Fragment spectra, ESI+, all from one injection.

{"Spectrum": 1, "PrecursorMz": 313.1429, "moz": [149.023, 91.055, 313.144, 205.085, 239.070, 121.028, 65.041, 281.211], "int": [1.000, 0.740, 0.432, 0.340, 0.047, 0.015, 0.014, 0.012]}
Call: Likely Benzyl butyl phthalate, CCCCOC(=O)c1ccccc1C(=O)OCc1ccccc1 or a close isomer (C19H20O4, [M+H]+). Class: Benzene and substituted derivatives. Confidence 0.81. Eluted at 1.1 min.
Possible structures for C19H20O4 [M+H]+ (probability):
- Benzyl butyl phthalate, CCCCOC(=O)c1ccccc1C(=O)OCc1ccccc1 45%
- not listed 55%

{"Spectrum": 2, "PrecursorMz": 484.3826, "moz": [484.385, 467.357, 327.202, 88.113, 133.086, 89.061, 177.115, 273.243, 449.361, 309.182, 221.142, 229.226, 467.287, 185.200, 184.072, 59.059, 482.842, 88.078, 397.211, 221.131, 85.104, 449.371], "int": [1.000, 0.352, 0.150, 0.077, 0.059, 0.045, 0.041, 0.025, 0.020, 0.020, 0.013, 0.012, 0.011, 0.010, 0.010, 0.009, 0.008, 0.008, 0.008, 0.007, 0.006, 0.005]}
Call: Tentatively CCCCCCCCCCOCCOCCOCCOCCOCCOCCOCCO or a related isomer (C24H50O8, [M+NH4]+). Class: Organooxygen compounds. Confidence 0.54. Eluted at 1.1 min.
Possible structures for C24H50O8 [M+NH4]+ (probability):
- CCCCCCCCCCOCCOCCOCCOCCOCCOCCOCCO 54%
- CC(C)CCCCCCCOCCOCCOCCOCCOCCOCCOCCO 6%
- not listed 40%

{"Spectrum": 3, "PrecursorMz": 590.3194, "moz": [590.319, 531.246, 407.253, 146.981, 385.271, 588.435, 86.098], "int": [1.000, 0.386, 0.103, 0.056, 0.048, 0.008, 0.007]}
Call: Peaks explained: 531.246 C27H41NaO7P+, 146.981 C2H5NaO4P+. Tentatively the lipid LPC 22:6 (C30H50NO7P, [M+Na]+). Confidence 0.64. Eluted at 1.1 min.

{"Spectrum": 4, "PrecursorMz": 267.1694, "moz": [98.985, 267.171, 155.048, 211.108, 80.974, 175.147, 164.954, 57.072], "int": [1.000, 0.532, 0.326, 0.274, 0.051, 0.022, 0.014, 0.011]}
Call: Likely Tributyl phosphate, CCCCOP(=O)(OCCCC)OCCCC (C12H27O4P, [M+H]+). Class: Organic phosphoric acids and derivatives. Confidence 0.78. Eluted at 1.1 min.
Possible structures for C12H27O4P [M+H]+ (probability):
- Tributyl phosphate, CCCCOP(=O)(OCCCC)OCCCC 78%
- Triisobutyl phosphate, CC(C)COP(=O)(OCC(C)C)OCC(C)C 6%
- not listed 16%

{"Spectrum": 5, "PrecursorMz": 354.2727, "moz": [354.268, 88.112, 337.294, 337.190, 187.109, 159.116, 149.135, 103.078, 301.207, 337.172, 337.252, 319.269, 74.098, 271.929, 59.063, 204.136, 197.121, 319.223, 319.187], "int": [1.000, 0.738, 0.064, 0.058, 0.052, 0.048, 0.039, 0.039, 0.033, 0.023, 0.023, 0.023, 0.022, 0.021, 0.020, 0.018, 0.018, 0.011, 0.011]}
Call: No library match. No formula scored well. By mass alone: 88.112 C5H14N+. Eluted at 1.2 min.

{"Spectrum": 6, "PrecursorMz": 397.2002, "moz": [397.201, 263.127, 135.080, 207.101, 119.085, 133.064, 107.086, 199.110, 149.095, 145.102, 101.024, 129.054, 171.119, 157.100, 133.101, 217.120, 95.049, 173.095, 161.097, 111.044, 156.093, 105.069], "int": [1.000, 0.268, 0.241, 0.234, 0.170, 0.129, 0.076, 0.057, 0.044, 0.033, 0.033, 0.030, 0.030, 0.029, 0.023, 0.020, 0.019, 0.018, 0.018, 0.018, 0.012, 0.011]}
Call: Ion formula probably C24H29O5+. Confidence 0.58. Eluted at 1.2 min.
Possible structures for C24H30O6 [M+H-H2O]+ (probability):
- Dimethyldibenzylidene sorbitol, Cc1ccc(C2OC3COC(c4ccc(C)c(C)c4)OC3C(C(O)CO)O2)cc1C 10%
- Cc1cc(C)cc(C2OC3COC(c4cc(C)cc(C)c4)OC3C(C(O)CO)O2)c1 3%
- not listed 87%

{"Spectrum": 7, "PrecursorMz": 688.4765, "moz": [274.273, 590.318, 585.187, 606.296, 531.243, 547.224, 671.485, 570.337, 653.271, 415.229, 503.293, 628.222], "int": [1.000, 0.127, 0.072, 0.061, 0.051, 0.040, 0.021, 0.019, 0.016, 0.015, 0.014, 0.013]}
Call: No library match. Tentative formulas, best first: C40H66NO8+, score 0.08. Eluted at 1.2 min.

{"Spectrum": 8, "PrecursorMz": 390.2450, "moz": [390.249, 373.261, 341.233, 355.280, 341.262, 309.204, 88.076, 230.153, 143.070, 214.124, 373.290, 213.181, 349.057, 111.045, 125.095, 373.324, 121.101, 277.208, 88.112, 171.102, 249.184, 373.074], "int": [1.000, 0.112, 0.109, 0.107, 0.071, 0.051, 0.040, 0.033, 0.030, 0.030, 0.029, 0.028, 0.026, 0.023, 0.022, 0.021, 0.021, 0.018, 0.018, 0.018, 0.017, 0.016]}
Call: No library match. No formula scored well. By mass alone: 143.070 C7H11O3+, 121.101 C9H13+, 88.076 C4H10NO+. Eluted at 1.3 min.

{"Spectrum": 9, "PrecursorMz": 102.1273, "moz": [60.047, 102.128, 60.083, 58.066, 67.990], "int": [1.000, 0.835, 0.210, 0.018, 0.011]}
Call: Ion formula probably C6H16N+. Possibly formed in the source. Eluted at 1.4 min.

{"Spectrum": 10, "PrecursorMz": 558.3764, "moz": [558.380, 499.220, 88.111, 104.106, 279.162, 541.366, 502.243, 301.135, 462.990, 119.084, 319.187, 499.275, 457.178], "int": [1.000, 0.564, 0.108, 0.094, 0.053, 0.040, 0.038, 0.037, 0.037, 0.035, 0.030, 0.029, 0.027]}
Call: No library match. No formula scored well. By mass alone: 104.106 C5H14NO+, 88.111 C5H14N+. Eluted at 1.4 min.

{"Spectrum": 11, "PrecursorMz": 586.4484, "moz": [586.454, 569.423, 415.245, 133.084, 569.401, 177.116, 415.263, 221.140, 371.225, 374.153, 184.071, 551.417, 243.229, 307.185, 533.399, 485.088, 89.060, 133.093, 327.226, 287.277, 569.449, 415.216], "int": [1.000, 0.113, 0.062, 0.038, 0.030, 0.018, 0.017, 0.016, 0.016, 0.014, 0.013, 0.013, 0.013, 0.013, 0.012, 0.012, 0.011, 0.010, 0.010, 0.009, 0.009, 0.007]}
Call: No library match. No formula scored well. Losses from the precursor: NH3 to 569.423. By mass alone: 89.060 C4H9O2+. Eluted at 1.4 min.

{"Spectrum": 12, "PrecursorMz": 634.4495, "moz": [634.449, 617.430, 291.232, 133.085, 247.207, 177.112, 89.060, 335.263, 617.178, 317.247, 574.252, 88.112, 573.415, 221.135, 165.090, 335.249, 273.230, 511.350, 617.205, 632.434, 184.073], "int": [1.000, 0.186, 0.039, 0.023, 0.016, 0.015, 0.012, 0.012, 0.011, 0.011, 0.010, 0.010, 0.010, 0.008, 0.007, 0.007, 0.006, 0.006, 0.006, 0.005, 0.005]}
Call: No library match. No formula scored well. By mass alone: 89.060 C4H9O2+, 88.112 C5H14N+. Eluted at 1.4 min.

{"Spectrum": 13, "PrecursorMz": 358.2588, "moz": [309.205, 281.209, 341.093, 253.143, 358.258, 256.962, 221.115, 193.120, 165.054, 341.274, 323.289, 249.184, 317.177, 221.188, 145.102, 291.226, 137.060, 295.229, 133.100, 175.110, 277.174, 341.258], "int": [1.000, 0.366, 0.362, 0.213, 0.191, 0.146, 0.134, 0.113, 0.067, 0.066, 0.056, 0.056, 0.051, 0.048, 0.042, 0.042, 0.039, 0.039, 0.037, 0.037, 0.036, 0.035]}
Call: Ion formula probably C19H36NO5+. Confidence 0.54. Eluted at 1.4 min.

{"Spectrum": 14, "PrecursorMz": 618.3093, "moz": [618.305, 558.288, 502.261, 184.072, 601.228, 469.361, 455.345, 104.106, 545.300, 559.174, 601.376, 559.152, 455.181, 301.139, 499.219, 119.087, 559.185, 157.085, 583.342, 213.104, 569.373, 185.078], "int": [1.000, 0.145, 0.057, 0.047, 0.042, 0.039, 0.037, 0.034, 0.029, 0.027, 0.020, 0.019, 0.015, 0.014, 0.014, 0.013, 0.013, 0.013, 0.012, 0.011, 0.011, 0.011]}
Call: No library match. No formula scored well. Losses from the precursor: C2H4O2 to 558.288. By mass alone: 104.106 C5H14NO+. Eluted at 1.4 min.

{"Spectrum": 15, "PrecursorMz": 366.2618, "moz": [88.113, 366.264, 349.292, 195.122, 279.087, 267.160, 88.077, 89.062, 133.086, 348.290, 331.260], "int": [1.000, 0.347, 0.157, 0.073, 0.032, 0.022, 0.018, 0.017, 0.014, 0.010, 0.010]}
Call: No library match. Tentative formulas, best first: C21H36NO4+, score 0.30. By mass alone: 88.113 C5H14N+. Eluted at 1.5 min.

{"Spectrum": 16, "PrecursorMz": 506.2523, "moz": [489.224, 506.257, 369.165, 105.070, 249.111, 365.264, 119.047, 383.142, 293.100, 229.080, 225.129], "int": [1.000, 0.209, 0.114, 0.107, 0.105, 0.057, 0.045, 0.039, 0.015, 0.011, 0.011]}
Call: Ion formula probably C30H36NO6+. Confidence 0.57. Eluted at 1.5 min.

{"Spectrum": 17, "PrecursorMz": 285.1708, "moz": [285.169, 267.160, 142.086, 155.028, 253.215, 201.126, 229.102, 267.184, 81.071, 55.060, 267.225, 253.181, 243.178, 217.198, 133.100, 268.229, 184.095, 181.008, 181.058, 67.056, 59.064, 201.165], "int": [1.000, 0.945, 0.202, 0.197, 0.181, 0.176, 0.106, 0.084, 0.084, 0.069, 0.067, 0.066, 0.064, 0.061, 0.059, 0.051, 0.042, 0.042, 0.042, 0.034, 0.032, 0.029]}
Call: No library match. Tentative formulas, best first: C14H26N2O2P+, score 0.42; C16H21N4O+, score 0.17. Losses from the precursor: H2O to 267.160. By mass alone: 133.100 C10H13+. Eluted at 1.5 min.

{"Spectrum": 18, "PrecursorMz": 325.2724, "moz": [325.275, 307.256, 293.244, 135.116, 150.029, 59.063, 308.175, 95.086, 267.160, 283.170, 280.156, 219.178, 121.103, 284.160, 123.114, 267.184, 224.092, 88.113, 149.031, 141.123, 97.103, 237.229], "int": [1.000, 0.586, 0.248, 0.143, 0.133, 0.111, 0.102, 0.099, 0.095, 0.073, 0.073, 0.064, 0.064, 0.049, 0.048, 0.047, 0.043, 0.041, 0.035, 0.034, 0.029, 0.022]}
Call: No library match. No formula scored well. By mass alone: 135.116 C10H15+, 95.086 C7H11+. Eluted at 1.5 min.

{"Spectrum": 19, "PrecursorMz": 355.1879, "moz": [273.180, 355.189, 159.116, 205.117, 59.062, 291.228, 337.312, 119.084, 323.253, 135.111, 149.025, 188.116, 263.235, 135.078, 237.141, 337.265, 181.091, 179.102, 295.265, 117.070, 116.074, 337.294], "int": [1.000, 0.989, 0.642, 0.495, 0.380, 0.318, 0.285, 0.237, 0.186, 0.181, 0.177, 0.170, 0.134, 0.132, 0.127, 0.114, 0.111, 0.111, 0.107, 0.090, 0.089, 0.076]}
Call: Ion formula probably C20H28NaO4+. Eluted at 1.5 min.

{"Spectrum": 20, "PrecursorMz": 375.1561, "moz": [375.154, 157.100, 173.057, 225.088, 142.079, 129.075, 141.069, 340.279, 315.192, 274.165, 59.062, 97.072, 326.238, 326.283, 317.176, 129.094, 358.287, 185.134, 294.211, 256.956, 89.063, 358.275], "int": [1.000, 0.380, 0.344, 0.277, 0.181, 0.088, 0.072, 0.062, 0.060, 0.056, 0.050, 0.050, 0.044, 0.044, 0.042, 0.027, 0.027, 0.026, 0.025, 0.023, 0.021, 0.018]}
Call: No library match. No formula scored well. By mass alone: 157.100 C12H13+, 141.069 C11H9+. Eluted at 1.5 min.

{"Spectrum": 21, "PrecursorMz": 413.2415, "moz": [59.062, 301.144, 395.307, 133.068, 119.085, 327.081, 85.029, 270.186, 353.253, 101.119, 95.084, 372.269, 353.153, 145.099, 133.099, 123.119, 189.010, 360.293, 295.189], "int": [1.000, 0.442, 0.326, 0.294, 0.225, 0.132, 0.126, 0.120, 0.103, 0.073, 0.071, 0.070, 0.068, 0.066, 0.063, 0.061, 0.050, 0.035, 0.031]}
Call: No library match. No formula scored well. By mass alone: 119.085 C9H11+, 85.029 C4H5O2+. Eluted at 1.5 min.

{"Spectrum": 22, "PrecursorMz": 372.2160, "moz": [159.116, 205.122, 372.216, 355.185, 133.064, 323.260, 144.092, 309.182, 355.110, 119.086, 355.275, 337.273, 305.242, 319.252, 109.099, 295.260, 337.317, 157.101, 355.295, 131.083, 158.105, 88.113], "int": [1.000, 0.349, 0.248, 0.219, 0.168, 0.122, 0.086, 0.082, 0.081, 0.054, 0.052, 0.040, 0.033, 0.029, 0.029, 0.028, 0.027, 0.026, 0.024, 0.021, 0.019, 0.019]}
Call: Ion formula probably C22H30NO4+. This scan alone may not settle the call. Confidence 0.74. Eluted at 1.5 min.

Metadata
Study design: Tibialis anterior muscle from wild type mice and mdx/mTR mice, a model of muscular dystrophy, was profiled by metabolomics and shotgun lipidomics. The two genotype groups (6 mice each) are compared.
Run type: pooled QC
Method: positive mode
Project: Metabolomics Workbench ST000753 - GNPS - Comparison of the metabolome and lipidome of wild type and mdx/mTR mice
